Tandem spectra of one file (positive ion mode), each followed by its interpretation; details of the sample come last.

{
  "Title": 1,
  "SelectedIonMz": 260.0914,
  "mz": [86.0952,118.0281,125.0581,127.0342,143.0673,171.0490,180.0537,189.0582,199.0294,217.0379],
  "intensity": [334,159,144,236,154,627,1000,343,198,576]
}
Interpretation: No confident match or formula. It comes off at 0.5 min.

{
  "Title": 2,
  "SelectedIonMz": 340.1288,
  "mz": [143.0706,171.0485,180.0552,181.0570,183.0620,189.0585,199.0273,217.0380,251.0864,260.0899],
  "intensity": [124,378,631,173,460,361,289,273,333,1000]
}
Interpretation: Formula candidates: C16H20F2N3OS+ (score 0.27, explains 58%). It comes off at 0.5 min.

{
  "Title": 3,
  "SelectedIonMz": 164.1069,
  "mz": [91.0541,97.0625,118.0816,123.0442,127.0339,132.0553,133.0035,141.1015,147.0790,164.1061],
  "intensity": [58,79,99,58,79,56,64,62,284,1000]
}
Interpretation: Ion C10H14NO+, likely [M+H]+ of C10H13NO; structure open. It comes off at 0.6 min.

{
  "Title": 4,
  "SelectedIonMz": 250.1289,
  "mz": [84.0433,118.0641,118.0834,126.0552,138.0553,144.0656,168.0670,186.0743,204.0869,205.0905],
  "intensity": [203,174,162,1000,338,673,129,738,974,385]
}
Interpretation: Losses from the precursor: C2H6O to 204.0869. Fragments with one fitting formula: 118.0641 C8H8N+, 84.0433 C4H6NO+. It comes off at 0.6 min.

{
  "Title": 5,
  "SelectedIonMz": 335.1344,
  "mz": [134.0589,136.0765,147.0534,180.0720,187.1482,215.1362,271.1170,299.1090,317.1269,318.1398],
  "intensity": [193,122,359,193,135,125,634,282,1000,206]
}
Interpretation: Tentative composition C15H19N4O5+. It comes off at 0.8 min.

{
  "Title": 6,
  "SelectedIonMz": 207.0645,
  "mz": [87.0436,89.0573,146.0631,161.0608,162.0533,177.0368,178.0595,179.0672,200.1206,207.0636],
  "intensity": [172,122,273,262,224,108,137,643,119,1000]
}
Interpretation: Composition C11H11O4+; not identified further. A better scan would help confirm this. It comes off at 1.0 min.

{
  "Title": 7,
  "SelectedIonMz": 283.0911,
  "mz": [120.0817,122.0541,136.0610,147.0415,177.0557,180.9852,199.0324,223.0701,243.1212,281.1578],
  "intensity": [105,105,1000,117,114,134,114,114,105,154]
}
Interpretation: Losses from the precursor: C2H4O2 to 223.0701. Fragments with one fitting formula: 136.0610 C5H6N5+. It comes off at 1.1 min.

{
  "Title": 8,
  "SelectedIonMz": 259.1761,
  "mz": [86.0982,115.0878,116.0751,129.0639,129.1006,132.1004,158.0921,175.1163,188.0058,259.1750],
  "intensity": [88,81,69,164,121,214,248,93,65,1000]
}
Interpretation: Tentative composition C11H23N4O3+. It comes off at 1.2 min.

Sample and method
Organism or sample type: Homo sapiens
Mass spectrometer: maXis impact HD
Extract: 90% ethanol-water
Method: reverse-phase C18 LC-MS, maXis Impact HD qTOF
Material: stool (fecal swab)
Data set: American Gut Phase 1 - Metabolomics
Accession: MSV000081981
